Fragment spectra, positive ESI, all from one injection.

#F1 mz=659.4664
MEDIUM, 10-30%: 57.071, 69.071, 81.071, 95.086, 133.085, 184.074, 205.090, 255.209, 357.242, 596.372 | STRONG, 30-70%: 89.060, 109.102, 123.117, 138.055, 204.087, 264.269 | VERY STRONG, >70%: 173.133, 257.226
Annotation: Small ions: 173.133 C13H17+, 123.117 C9H15+, 109.102 C8H13+, 95.086 C7H11+, 89.060 C4H9O2+, 81.071 C6H9+, 69.071 C5H9+, 57.071 C4H9+. Elutes at 13.8 min.

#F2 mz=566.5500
WEAK, <10%: 67.055 [C5H7+], 69.071 [C5H9+] | MEDIUM, 10-30%: 57.071 [C4H9+], 60.045 [C2H6NO+], 81.071 [C6H9+], 83.086 [C6H11+], 95.086 [C7H11+], 97.102 [C7H13+], 104.108 [C5H14NO+], 109.102 [C8H13+], 264.270 [C18H34N+], 266.285 [C18H36N+], 282.280 [C18H36NO+], 298.312 [C19H40NO+], 340.322 [C21H42NO2+] | STRONG, 30-70%: 284.296 [C18H38NO+] | VERY STRONG, >70%: 548.541 [C36H70NO2+ (loss of H2O)], 566.552 [precursor]
Annotation: Likely the lipid Cer 36:1;O2 (C36H71NO3, [M+H]+). Elutes at 13.9 min.

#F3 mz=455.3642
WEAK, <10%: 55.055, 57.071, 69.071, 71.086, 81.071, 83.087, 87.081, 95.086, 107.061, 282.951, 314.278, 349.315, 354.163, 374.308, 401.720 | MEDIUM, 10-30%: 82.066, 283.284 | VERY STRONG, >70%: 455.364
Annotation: Small ions: 107.061 C6H7N2+, 95.086 C7H11+, 87.081 C5H11O+, 82.066 C5H8N+, 81.071 C6H9+, 71.086 C5H11+, 69.071 C5H9+, 57.071 C4H9+, 55.055 C4H7+. Elutes at 13.9 min.

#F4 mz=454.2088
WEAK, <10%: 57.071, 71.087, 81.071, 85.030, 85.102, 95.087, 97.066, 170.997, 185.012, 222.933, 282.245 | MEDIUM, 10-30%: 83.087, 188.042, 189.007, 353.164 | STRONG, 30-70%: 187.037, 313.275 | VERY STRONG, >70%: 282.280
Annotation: Small ions: 97.066 C6H9O+, 81.071 C6H9+. Elutes at 13.9 min.

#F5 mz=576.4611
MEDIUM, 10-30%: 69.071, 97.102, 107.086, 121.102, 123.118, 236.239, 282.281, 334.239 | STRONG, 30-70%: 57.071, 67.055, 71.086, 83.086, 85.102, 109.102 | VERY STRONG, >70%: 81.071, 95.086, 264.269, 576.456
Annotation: Formula candidates: C35H62NO5+, score 0.88. If C35H62NO5+: fragments: 334.239 C20H32NO3+, 282.281 C18H36NO+, 264.269 C18H34N+, 236.239 C16H30N+, 123.118 C9H15+, 121.102 C9H13+, 109.102 C8H13+, 107.086 C8H11+, 97.102 C7H13+, 95.086 C7H11+, 85.102 C6H13+, 83.086 C6H11+, 81.071 C6H9+, 71.086 C5H11+, 69.071 C5H9+, 67.055 C5H7+, 57.071 C4H9+. Elutes at 13.9 min.

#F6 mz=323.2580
MEDIUM, 10-30%: 55.055 [C4H7+], 57.070 [C4H9+], 69.070 [C5H9+], 71.086 [C5H11+], 83.086 [C6H11+], 85.102 [C6H13+], 109.101 [C8H13+], 121.101 [C9H13+], 123.117 [C9H15+], 149.133 [C11H17+ (loss of C9H18O3)], 295.080, 295.117, 301.063 | STRONG, 30-70%: 81.071 [C6H9+], 95.086 [C7H11+], 97.102 [C7H13+], 300.063 | VERY STRONG, >70%: 62.061
Annotation: Tentative composition C20H35O3+. Elutes at 13.9 min.

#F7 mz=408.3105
WEAK, <10%: 69.071 [C5H9+], 81.071 [C6H9+], 89.061, 95.087 [C7H11+], 109.102 [C8H13+], 135.118 [C10H15+], 137.133 [C10H17+], 142.051 [C6H8NO3+], 144.066 [C6H10NO3+], 149.134 [C11H17+], 155.011, 348.259, 360.292 [C23H38NO2+ (loss of CH4O2)], 362.308 [C23H40NO2+ (loss of CH2O2)], 365.297 | MEDIUM, 10-30%: 168.066 [C8H10NO3+], 390.300 | VERY STRONG, >70%: 408.314 [precursor]
Annotation: Likely formula C24H41NO4 ([M+H]+, ion C24H42NO4+). Elutes at 13.9 min.

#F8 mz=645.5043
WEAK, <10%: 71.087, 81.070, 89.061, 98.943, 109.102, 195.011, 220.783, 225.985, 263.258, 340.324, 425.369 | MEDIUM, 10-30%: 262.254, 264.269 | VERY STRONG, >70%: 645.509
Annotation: Tentatively the lipid HexCer 29:2;O2 (C35H65NO8, [M+NH4]+). Elutes at 13.9 min.

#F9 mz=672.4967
WEAK, <10%: 123.118 [C9H15+], 149.134 [C11H17+] | MEDIUM, 10-30%: 59.050 [C3H7O+], 67.055 [C5H7+], 69.071 [C5H9+], 81.071 [C6H9+], 83.087 [C6H11+], 95.087 [C7H11+], 97.102 [C7H13+], 109.103 [C8H13+], 121.102 [C9H13+], 135.118 [C10H15+], 278.286 [C19H36N+], 311.259 [C19H35O3+], 376.262 [C19H39NO4P+] | STRONG, 30-70%: 133.086 | VERY STRONG, >70%: 89.061, 297.244 [C18H33O3+]
Annotation: Tentative composition C37H71NO7P+. Class: Glycerophospholipids. Elutes at 13.9 min.

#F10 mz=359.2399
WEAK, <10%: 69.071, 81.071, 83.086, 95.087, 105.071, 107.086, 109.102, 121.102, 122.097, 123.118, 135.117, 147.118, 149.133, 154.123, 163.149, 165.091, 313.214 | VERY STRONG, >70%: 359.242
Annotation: Small ions: 163.149 C12H19+, 154.123 C9H16NO+, 149.133 C11H17+, 147.118 C11H15+, 135.117 C10H15+, 123.118 C9H15+, 122.097 C8H12N+, 121.102 C9H13+, 109.102 C8H13+, 107.086 C8H11+, 105.071 C8H9+, 95.087 C7H11+, 83.086 C6H11+, 81.071 C6H9+, 69.071 C5H9+. Elutes at 13.9 min.

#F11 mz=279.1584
MEDIUM, 10-30%: 69.071 [C5H9+], 71.086 [C5H11+], 83.086 [C6H11+ (loss of C10H12O4)], 93.071 [C7H9+ (loss of C9H14O4)], 99.081 [C6H11O+ (loss of C10H12O3)], 107.086 [C8H11+ (loss of C8H12O4)], 121.102 [C9H13+ (loss of C7H10O4)], 135.117 [C10H15+ (loss of C6H8O4)], 137.133 [C10H17+ (loss of C6H6O4)], 149.133 [C11H17+ (loss of C5H6O4)], 173.133 [C13H17+ (loss of C3H6O4)], 261.222 | STRONG, 30-70%: 67.055 [C5H7+], 109.102 [C8H13+ (loss of C8H10O4)], 123.117 [C9H15+ (loss of C7H8O4)], 149.024 [C8H5O3+ (loss of C8H18O)] | VERY STRONG, >70%: 81.071 [C6H9+ (loss of C10H14O4)], 95.086 [C7H11+ (loss of C9H12O4)]
Annotation: Likely formula C16H22O4 ([M+H]+, ion C16H23O4+). This scan alone may not settle the call. Elutes at 13.9 min.

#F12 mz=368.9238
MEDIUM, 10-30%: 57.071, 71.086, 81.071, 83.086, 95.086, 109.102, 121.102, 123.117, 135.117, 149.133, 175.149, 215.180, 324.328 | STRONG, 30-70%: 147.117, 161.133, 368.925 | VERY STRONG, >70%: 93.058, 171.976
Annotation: Tentatively 1,3-bis(4-bromophenyl)urea, O=C(Nc1ccc(Br)cc1)Nc1ccc(Br)cc1 or a related isomer (C13H10Br2N2O, [M+H]+). Elutes at 13.9 min.

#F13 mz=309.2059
WEAK, <10%: 57.071, 69.071, 71.086 [C5H11+], 81.071 [C6H9+], 83.086, 95.086 [C7H11+], 99.081 [C6H11O+], 109.101, 121.102, 145.101 [C11H13+ (loss of C7H16O4)], 147.117, 149.133 [C11H17+ (loss of C7H12O4)], 161.133, 194.126, 201.164, 215.180, 291.197 [C18H27O3+ (loss of H2O)] | VERY STRONG, >70%: 193.123 [C12H17O2+ (loss of C6H12O2)]
Annotation: Likely formula C18H28O4 ([M+H]+, ion C18H29O4+). This scan alone may not settle the call. Elutes at 13.9 min.

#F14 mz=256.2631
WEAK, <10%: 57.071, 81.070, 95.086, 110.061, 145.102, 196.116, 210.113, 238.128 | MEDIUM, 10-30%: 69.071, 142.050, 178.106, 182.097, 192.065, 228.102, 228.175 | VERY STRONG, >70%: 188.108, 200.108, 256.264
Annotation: Small ions: 69.071 C5H9+, 57.071 C4H9+. Elutes at 13.9 min.

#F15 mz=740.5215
WEAK, <10%: 57.071, 67.055 [C5H7+], 81.071 [C6H9+], 83.086 [C6H11+], 86.097, 95.108, 109.101 [C8H13+], 123.117 [C9H15+], 146.983, 149.133, 261.129, 306.243, 337.276 [C21H37O3+], 398.688, 599.503 | MEDIUM, 10-30%: 95.086 [C7H11+], 184.074 [C5H15NO4P+] | VERY STRONG, >70%: 306.281 [C20H36NO+]
Annotation: Tentative composition C41H75NO8P+. Class: Glycerophospholipids. This scan alone may not settle the call. Elutes at 13.9 min.

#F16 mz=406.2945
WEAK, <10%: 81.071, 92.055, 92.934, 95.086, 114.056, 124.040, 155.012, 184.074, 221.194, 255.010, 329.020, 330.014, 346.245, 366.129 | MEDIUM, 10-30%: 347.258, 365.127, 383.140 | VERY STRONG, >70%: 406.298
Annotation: Small ions: 124.040 C6H6NO2+, 114.056 C5H8NO2+, 95.086 C7H11+, 81.071 C6H9+. Elutes at 13.9 min.

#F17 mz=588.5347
MEDIUM, 10-30%: 67.055 [C5H7+], 69.071 [C5H9+], 81.070 [C6H9+], 95.086 [C7H11+], 121.102 [C9H13+], 155.107 [C9H15O2+], 189.112, 305.247, 306.248, 308.298, 381.229, 383.246 | STRONG, 30-70%: 62.061, 109.102 [C8H13+], 227.129, 264.270 [C18H34N+], 399.239 | VERY STRONG, >70%: 306.282 [C20H36NO+]
Annotation: Tentative composition C38H70NO3+. Elutes at 14.0 min.

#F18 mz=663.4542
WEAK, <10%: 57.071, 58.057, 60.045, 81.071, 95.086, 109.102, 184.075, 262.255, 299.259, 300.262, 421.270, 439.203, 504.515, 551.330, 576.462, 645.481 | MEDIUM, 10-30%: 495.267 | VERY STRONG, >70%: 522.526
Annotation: Tentative composition C42H64O4P+. This spectrum alone may not be enough to confirm it. Much of the strong signal is not assigned to this ion. Elutes at 14.0 min.

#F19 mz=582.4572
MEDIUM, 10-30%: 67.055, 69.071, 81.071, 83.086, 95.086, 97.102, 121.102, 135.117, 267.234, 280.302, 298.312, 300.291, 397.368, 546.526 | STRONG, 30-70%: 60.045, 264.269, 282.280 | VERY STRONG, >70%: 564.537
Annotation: Small ions: 135.117 C10H15+, 121.102 C9H13+, 97.102 C7H13+, 95.086 C7H11+, 83.086 C6H11+, 81.071 C6H9+, 69.071 C5H9+, 67.055 C5H7+, 60.045 C2H6NO+. Elutes at 14.0 min.

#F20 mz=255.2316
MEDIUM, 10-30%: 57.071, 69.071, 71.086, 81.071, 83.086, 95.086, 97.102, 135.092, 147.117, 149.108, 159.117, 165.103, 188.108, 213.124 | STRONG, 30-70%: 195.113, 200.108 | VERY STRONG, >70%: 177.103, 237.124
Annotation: Tentative composition C16H31O2+. This spectrum alone may not be enough to confirm it. Much of the strong signal is not assigned to this ion. Elutes at 14.0 min.

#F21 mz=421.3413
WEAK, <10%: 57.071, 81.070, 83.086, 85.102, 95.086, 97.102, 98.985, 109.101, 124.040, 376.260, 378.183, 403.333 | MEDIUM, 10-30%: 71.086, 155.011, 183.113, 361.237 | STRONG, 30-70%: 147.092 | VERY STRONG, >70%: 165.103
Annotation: Formula candidates: C25H45N2O3+, score 0.76. If right, neutral C25H44N2O3, [M+H]+. If C25H45N2O3+: main product ions: 403.333 C25H43N2O2+, 183.113 C9H15N2O2+, 165.103 C9H13N2O+, 147.092 C9H11N2+, 124.040 C6H6NO2+, 109.101 C8H13+, 97.102 C7H13+, 95.086 C7H11+, 85.102 C6H13+, 83.086 C6H11+, 81.070 C6H9+, 71.086 C5H11+, 57.071 C4H9+. Elutes at 14.0 min.

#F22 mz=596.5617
WEAK, <10%: 93.071 [C7H9+], 107.086 [C8H11+], 109.101 [C8H13+], 247.242 [C18H31+], 314.306 [C19H40NO2+], 560.539 | MEDIUM, 10-30%: 57.071 [C4H9+], 69.071 [C5H9+], 71.086 [C5H11+], 81.071 [C6H9+], 83.086 [C6H11+], 95.086 [C7H11+], 104.108 [C5H14NO+], 121.102 [C9H13+] | STRONG, 30-70%: 60.045 [C2H6NO+], 282.280 [C18H36NO+], 578.567 | VERY STRONG, >70%: 264.269 [C18H34N+]
Annotation: Tentatively the lipid Cer 37:1;O3 (C37H73NO4, [M+H]+). Elutes at 14.0 min.

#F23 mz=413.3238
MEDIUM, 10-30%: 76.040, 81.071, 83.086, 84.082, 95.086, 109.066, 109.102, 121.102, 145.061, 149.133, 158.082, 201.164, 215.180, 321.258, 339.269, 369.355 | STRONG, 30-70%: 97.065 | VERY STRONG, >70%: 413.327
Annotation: Small ions: 158.082 C7H12NO3+, 149.133 C11H17+, 145.061 C5H9N2O3+, 121.102 C9H13+, 109.102 C8H13+, 109.066 C7H9O+, 97.065 C6H9O+, 95.086 C7H11+, 84.082 C5H10N+, 83.086 C6H11+, 81.071 C6H9+, 76.040 C2H6NO2+. Elutes at 14.0 min.

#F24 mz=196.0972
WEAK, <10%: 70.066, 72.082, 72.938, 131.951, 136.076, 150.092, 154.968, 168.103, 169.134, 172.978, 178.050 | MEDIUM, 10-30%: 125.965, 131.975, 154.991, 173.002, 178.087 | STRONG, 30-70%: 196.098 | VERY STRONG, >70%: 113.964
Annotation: Precursor loses H2O to 178.087. Small ions: 136.076 C8H10NO+, 72.082 C4H10N+. Elutes at 14.0 min.

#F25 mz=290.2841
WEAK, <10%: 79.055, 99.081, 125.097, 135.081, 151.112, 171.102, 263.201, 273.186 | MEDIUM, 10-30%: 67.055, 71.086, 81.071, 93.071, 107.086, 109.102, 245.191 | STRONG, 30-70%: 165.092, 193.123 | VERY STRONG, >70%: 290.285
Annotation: Small ions: 109.102 C8H13+, 107.086 C8H11+, 93.071 C7H9+, 81.071 C6H9+, 79.055 C6H7+, 71.086 C5H11+, 67.055 C5H7+. Elutes at 14.0 min.

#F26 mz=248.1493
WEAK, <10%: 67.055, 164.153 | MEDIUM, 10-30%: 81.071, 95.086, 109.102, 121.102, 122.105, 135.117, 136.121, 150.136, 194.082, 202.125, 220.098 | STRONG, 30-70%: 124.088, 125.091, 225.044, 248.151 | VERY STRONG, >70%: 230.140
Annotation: Likely formula C11H21NO5 ([M+H]+, ion C11H22NO5+). Elutes at 14.0 min.

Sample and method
Source given for the study: cereal vinegar sediment (food)
Acquired on: Q Exactive HF-X
Sample metadata: material: cereal vinegar sediment; extract: 80% methanol; method: positive mode, HSS T3, Q Exactive HF-X
Project: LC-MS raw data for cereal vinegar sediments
